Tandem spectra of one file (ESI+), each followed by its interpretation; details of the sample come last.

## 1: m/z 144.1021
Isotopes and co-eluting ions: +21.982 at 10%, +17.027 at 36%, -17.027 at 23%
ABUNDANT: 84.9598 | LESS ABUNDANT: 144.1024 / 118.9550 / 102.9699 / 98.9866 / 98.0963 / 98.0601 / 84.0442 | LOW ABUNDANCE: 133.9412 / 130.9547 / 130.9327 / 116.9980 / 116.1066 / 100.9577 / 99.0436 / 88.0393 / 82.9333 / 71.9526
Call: Composition C7H14NO2+; not identified further. Much of the strong signal is not assigned to this ion. Elutes at 703 s. CE 32.

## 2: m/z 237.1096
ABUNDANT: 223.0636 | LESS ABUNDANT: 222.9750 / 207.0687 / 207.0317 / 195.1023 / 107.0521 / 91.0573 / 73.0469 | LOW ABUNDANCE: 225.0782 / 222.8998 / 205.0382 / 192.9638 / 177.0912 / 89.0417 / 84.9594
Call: Likely siloxane background ion. Confidence 0.95. The spectrum may be mixed. Elutes at 704 s. CE 32.

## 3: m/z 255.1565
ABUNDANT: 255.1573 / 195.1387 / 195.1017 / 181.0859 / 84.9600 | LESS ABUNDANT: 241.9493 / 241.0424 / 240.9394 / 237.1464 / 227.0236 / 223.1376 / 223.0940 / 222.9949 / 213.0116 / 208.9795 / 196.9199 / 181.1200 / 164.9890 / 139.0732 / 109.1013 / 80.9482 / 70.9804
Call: Unassigned. The spectrum may be mixed. Elutes at 709 s. CE 32.

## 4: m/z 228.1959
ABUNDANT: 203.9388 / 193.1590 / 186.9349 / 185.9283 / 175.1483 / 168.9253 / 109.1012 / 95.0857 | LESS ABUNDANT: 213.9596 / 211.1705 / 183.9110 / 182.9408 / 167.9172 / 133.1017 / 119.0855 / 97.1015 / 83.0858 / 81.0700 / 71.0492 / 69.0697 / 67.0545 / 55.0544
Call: Composition C13H26NO2+; not identified further. Confidence 0.99. The spectrum may be mixed. Elutes at 708 s. CE 32.
Peak formulas, by exact mass: 211.1705: C13H23O2+ | 193.1590: C13H21O+ | 175.1483: C13H19+ | 133.1017: C10H13+ | 119.0855: C9H11+ | 109.1012: C8H13+ | 97.1015: C7H13+ | 95.0857: C7H11+ | 83.0858: C6H11+ | 81.0700: C6H9+ | 71.0492: C4H7O+ | 69.0697: C5H9+ | 67.0545: C5H7+ | 55.0544: C4H7+

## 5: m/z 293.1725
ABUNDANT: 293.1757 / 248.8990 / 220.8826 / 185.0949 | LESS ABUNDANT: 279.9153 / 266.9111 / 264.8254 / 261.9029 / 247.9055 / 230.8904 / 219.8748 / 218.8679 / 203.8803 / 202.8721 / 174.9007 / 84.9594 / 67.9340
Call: Likely inorganic or metal-containing ion. Confidence 0.80. The spectrum may be mixed. Elutes at 709 s. CE 32.

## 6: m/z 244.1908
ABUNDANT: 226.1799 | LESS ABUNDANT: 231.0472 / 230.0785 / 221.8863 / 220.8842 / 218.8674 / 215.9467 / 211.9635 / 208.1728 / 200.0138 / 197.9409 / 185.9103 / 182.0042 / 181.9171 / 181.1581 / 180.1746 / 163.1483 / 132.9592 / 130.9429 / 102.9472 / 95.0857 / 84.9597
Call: Tentatively N-Undecanoylglycine, CCCCCCCCCCC(=O)NCC(=O)O or a related isomer (C13H25NO3, [M+H]+). Confidence 0.51. The spectrum may be mixed. Elutes at 708 s. CE 32.
Peak formulas, by exact mass: 226.1799: C13H24NO2+ | 181.1581: C12H21O+ | 180.1746: C12H22N+ | 163.1483: C12H19+ | 95.0857: C7H11+
Chance of each structure for C13H25NO3 [M+H]+: N-Undecanoylglycine, CCCCCCCCCCC(=O)NCC(=O)O, p=0.51 | something else, p=0.49

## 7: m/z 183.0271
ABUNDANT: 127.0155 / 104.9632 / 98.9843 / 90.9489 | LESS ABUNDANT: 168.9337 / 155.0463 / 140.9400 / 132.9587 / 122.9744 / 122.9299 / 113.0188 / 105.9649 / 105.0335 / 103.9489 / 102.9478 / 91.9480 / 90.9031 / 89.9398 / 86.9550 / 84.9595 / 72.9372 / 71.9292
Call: Likely inorganic or metal-containing ion. Confidence 0.80. The spectrum may be mixed. Elutes at 702 s. CE 32.

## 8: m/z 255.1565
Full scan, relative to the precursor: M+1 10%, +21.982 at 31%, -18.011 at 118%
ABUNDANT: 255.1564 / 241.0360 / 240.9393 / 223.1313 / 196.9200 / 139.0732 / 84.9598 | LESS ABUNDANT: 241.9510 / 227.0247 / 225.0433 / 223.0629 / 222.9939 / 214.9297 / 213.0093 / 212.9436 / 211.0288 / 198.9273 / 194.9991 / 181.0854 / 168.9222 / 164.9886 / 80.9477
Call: Neutral losses: CH4O to 223.1313. Elutes at 703 s. CE 32.

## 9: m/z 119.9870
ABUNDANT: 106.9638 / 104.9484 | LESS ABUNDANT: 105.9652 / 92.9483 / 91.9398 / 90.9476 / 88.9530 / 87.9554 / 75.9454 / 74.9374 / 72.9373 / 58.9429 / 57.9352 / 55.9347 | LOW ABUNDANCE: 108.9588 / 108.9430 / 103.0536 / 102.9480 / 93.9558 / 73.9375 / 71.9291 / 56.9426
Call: Likely inorganic or metal-containing ion. Confidence 0.80. The spectrum may be mixed. Elutes at 706 s. CE 32.

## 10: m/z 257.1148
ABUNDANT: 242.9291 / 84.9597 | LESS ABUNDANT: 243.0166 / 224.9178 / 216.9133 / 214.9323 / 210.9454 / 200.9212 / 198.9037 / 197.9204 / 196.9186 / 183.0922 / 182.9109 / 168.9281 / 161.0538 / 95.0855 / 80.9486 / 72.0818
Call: Likely inorganic or metal-containing ion. Confidence 0.80. The spectrum may be mixed. Elutes at 704 s. CE 32.

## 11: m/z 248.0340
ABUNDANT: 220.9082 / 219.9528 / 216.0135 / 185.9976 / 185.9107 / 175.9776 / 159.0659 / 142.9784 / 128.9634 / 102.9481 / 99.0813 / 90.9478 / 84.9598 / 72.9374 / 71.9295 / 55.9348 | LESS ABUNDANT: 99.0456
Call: Likely inorganic or metal-containing ion. Confidence 0.80. Elutes at 705 s. CE 32.

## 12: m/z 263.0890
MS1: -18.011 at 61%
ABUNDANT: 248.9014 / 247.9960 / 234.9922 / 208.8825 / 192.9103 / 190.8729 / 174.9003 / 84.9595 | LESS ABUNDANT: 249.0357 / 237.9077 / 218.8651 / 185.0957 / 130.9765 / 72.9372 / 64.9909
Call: Composition C12H16NaO5+; not identified further. This scan alone may not settle the call. Much of the strong signal is not assigned to this ion. Elutes at 709 s. CE 32.

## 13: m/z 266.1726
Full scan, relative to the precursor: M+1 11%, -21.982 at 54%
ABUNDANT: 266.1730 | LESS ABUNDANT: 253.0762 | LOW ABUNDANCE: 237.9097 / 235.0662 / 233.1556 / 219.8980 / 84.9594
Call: Composition C13H25NNaO3+; not identified further. Another ion of the same compound would help confirm this. Elutes at 706 s. CE 32.

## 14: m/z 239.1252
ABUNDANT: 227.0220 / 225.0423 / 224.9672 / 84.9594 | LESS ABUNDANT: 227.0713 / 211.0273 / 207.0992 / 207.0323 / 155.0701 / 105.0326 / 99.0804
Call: Likely siloxane background ion. Confidence 0.95. The spectrum may be mixed. Elutes at 704 s. CE 32.

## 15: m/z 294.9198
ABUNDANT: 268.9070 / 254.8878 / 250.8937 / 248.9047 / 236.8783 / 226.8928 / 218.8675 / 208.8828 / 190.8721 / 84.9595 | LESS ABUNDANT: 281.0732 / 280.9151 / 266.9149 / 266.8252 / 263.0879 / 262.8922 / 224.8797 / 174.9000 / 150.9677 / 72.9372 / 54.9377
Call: Likely inorganic or metal-containing ion. Confidence 0.80. The spectrum may be mixed. Elutes at 705 s. CE 32.

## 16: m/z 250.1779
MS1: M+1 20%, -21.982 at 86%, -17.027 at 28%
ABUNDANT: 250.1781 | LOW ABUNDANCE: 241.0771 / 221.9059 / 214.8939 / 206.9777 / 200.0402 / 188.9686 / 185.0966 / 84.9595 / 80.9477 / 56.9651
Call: Composition C13H25NNaO2+; not identified further. Another ion of the same compound would help confirm this. Elutes at 708 s. CE 32.

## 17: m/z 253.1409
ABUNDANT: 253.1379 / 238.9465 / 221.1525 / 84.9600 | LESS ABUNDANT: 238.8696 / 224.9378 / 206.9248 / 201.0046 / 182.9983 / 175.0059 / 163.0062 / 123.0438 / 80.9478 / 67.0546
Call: Small ions: 67.0546 C5H7+. The spectrum may be mixed. Elutes at 704 s. CE 32.

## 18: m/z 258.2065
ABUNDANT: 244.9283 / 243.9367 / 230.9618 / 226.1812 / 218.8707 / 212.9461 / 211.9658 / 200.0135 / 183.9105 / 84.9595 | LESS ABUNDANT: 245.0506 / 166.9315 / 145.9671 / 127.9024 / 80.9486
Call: Tentative composition C14H28NO3+. Much of the strong signal is not assigned to this ion. The spectrum may be mixed. Elutes at 708 s. CE 32.

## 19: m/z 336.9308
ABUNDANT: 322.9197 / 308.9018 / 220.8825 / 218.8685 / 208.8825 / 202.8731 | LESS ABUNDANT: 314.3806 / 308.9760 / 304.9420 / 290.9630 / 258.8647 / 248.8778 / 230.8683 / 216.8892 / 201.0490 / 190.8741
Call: Likely inorganic or metal-containing ion. Confidence 0.80. The spectrum may be mixed. Elutes at 702 s. CE 32.

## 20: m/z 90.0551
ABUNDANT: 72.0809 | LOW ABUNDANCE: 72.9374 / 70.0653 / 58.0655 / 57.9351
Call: Tentative composition C3H8NO2+. Much of the strong signal is not assigned to this ion. The spectrum may be mixed. Elutes at 703 s. CE 32.

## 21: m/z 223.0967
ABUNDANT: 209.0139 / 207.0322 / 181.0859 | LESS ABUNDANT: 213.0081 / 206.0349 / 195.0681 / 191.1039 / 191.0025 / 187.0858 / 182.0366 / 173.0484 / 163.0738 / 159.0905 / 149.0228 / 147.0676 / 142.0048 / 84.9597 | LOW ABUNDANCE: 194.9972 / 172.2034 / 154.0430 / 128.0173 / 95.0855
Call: Likely formula C12H14O4 ([M+H]+, ion C12H15O4+). The spectrum may be mixed. Elutes at 709 s. CE 32.

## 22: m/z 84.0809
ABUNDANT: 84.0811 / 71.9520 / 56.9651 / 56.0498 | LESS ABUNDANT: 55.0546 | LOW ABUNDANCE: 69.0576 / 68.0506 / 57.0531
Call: Composition C5H10N+; not identified further. The spectrum may be mixed. Elutes at 706 s. CE 32.

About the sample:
Source: Homo sapiens
Acquired on: Thermo Q Exactive HF-X Orbitrap
Run type: standard
Material: NIST SRM 1950 blood plasma
Sample: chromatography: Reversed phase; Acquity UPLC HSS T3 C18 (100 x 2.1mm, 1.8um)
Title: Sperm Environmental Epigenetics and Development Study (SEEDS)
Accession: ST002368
